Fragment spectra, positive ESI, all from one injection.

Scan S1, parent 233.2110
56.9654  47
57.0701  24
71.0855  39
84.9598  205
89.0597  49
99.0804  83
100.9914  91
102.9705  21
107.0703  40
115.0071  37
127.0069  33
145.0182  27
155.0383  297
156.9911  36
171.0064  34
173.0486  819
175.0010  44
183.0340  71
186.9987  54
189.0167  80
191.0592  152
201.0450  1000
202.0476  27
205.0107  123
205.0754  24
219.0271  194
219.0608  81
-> Tentative composition C13H29O3+. This spectrum alone may not be enough to confirm it. Some main peaks are unassigned, so the spectrum may be mixed. The spectrum may be mixed. RT 853 s. CE 32.

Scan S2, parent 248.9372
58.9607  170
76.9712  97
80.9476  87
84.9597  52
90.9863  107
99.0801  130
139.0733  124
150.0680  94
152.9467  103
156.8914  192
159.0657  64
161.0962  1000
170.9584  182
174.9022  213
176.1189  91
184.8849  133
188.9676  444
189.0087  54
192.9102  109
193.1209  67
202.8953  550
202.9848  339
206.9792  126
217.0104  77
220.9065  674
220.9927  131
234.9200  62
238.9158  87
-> Reads as inorganic or metal-containing ion. The spectrum may be mixed. RT 853 s. CE 32.

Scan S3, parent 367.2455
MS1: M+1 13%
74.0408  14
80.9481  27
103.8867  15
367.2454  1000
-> Ion formula C19H36NaO5+; adduct and structure open. This ion alone may not settle the call. RT 854 s. CE 32.

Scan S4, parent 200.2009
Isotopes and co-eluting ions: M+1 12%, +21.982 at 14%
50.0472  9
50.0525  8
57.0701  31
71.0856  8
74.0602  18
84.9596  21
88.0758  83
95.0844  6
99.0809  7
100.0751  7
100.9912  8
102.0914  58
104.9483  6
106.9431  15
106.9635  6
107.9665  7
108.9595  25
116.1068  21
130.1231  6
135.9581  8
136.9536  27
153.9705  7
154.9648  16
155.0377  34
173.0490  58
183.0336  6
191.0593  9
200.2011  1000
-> Likely formula C12H25NO ([M+H]+, ion C12H26NO+). RT 854 s. CE 32.

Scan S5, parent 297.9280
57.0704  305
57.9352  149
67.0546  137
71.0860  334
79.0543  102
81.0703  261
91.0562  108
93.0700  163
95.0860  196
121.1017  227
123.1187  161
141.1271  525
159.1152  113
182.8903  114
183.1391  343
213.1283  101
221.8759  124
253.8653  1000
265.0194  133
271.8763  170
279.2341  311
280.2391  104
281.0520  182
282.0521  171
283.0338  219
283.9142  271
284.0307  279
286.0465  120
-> By mass alone: 95.0860 C7H11+, 93.0700 C7H9+, 81.0703 C6H9+, 79.0543 C6H7+, 71.0860 C5H11+, 67.0546 C5H7+, 57.0704 C4H9+. No confident formula. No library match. The spectrum may be mixed. RT 854 s. CE 32.

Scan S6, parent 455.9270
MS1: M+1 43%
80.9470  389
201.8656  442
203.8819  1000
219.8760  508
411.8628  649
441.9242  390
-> Reads as inorganic or metal-containing ion. RT 855 s. CE 32.

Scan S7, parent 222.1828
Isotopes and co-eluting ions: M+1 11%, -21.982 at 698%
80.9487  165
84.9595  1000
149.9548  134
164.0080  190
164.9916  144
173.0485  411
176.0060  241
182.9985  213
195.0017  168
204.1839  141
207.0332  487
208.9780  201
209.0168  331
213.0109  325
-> Ion formula C12H25NNaO+; adduct and structure open. This ion alone may not settle the call. Some main peaks are unassigned, so the spectrum may be mixed. RT 855 s. CE 32.

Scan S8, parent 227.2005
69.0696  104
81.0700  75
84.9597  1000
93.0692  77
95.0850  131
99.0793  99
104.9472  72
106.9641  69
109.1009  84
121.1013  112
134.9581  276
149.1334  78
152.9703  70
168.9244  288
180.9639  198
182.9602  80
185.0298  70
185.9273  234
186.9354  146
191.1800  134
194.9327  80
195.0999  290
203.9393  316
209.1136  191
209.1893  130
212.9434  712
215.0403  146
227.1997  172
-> Tentative composition C14H27O2+. This ion alone may not settle the call. Some main peaks are unassigned, so the spectrum may be mixed. The spectrum may be mixed. RT 855 s. CE 32.

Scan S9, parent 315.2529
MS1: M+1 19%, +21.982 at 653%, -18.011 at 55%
57.0699  242 [C4H9+]
67.0546  163 [C5H7+]
69.0697  173 [C5H9+]
71.0853  370 [C5H11+]
79.0537  106 [C6H7+]
80.9482  170
81.0696  235 [C6H9+]
83.0854  218 [C6H11+]
84.9600  156
91.0547  103 [C7H7+]
93.0700  177 [C7H9+]
95.0849  271 [C7H11+]
109.1015  146 [C8H13+]
121.1012  233 [C9H13+]
123.1167  140 [C9H15+]
141.1284  501 [C9H17O+]
155.0856  116
157.1015  150 [C12H13+]
159.1181  143
169.1005  116
201.1258  201
213.1279  156
261.2190  110
279.1709  164
279.2322  264 [C18H31O2+ loss of 2 H2O]
283.0469  144
297.1844  1000
301.0603  422
-> Ion formula C18H35O4+; adduct and structure open. RT 856 s. CE 32.

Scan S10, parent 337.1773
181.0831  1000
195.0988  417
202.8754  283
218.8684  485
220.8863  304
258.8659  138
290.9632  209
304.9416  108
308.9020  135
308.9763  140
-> Ion formula C20H26NaO3+; adduct and structure open. This ion alone may not settle the call. The spectrum may be mixed. RT 856 s. CE 32.

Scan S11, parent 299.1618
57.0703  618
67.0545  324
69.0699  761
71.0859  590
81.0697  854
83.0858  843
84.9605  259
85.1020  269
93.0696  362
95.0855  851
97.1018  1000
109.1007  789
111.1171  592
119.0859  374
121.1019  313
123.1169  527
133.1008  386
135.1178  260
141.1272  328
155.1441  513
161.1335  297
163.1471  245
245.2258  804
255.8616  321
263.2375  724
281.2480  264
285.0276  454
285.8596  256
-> By mass alone: 141.1272 C9H17O+, 133.1008 C10H13+, 123.1169 C9H15+, 119.0859 C9H11+, 111.1171 C8H15+, 109.1007 C8H13+, 97.1018 C7H13+, 95.0855 C7H11+, 93.0696 C7H9+, 83.0858 C6H11+, 81.0697 C6H9+, 71.0859 C5H11+, 69.0699 C5H9+, 67.0545 C5H7+, 57.0703 C4H9+. No confident formula. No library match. The spectrum may be mixed. RT 856 s. CE 32.

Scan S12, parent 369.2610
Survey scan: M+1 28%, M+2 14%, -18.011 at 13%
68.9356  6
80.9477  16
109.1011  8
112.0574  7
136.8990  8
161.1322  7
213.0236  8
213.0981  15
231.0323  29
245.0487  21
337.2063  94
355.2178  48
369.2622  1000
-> By mass alone: 161.1322 C12H17+, 109.1011 C8H13+. No confident formula. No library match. RT 856 s. CE 32.

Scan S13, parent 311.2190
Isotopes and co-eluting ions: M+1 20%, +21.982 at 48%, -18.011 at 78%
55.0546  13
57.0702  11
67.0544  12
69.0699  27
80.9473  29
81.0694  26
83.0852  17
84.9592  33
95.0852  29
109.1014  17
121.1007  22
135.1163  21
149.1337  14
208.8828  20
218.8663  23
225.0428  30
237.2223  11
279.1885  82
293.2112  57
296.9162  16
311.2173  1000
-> By mass alone: 109.1014 C8H13+, 95.0852 C7H11+, 83.0852 C6H11+, 81.0694 C6H9+, 69.0699 C5H9+, 67.0544 C5H7+, 57.0702 C4H9+, 55.0546 C4H7+. No confident formula. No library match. RT 857 s. CE 32.

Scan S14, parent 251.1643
80.9475  31
84.9599  25
98.9844  117
99.0799  48 [C6H11O+]
105.0337  47 [C7H5O+]
116.9845  29
120.0574  25
143.0006  42
149.0245  27
152.0470  1000 [C8H8O3+•]
158.9950  33
161.0113  94
162.1039  56
163.0757  173 [C10H11O2+ loss of C5H12O]
173.0109  150
177.0912  55 [C11H13O2+ loss of C4H10O]
188.9705  33
191.0218  31
206.9792  44
210.0884  38
219.0158  58
219.0572  33
-> Tentative composition C15H23O3+. The spectrum may be mixed. RT 857 s. CE 32.

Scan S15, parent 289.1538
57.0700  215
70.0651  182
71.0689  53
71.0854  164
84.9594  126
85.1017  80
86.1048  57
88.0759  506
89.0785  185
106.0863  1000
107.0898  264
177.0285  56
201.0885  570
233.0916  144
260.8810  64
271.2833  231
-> By mass alone: 106.0863 C4H12NO2+, 88.0759 C4H10NO+, 85.1017 C6H13+, 71.0854 C5H11+, 70.0651 C4H8N+, 57.0700 C4H9+. No confident formula. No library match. The spectrum may be mixed. RT 857 s. CE 32.

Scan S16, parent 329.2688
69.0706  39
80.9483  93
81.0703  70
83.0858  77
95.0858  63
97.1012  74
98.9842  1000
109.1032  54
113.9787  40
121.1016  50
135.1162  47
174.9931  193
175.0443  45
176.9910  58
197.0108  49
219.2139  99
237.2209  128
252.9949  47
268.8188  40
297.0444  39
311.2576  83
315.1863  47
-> Tentative composition C19H37O4+. Some main peaks are unassigned, so the spectrum may be mixed. The spectrum may be mixed. RT 857 s. CE 32.

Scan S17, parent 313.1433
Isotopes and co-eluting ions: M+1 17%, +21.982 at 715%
91.0544  1000 [C7H7+]
149.0236  525 [C8H5O3+]
299.0625  70
-> [M+H]+ of C19H20O4; probably Benzyl butyl phthalate, CCCCOC(=O)c1ccccc1C(=O)OCc1ccccc1 or a near isomer. Class: Benzene and substituted derivatives. RT 858 s. CE 32.
Structure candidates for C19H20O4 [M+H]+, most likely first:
0.74 Benzyl butyl phthalate, CCCCOC(=O)c1ccccc1C(=O)OCc1ccccc1
0.26 none of these

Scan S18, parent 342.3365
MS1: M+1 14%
57.0702  25
283.2633  1000 [C18H35O2+ loss of C3H9N]
342.3369  450 [C21H44NO2+ (precursor)]
-> Tentatively hexadecanoylcholine, CCCCCCCCCCCCCCCC(=O)OCC[N+](C)(C)C or a related isomer (C21H44NO2, [M]+). Class: Organonitrogen compounds. RT 859 s. CE 32.
Structure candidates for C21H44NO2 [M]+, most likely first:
0.42 hexadecanoylcholine, CCCCCCCCCCCCCCCC(=O)OCC[N+](C)(C)C
0.58 none of these

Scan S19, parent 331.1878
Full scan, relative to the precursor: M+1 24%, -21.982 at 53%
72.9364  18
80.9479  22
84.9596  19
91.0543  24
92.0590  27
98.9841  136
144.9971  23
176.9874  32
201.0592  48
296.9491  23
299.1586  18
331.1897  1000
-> Ion formula C18H28NaO4+; adduct and structure open. This scan alone may not settle the call. RT 859 s. CE 32.

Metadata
Organism or sample type: Homo sapiens
MS platform: Thermo Q Exactive HF-X Orbitrap
Sample: birth outcome: Not-live birth; material: seminal plasma; clinical group: low semen quality; chromatography: Reversed phase; Acquity UPLC HSS T3 C18 (100 x 2.1mm, 1.8um); seminal quality: LSQ
Study: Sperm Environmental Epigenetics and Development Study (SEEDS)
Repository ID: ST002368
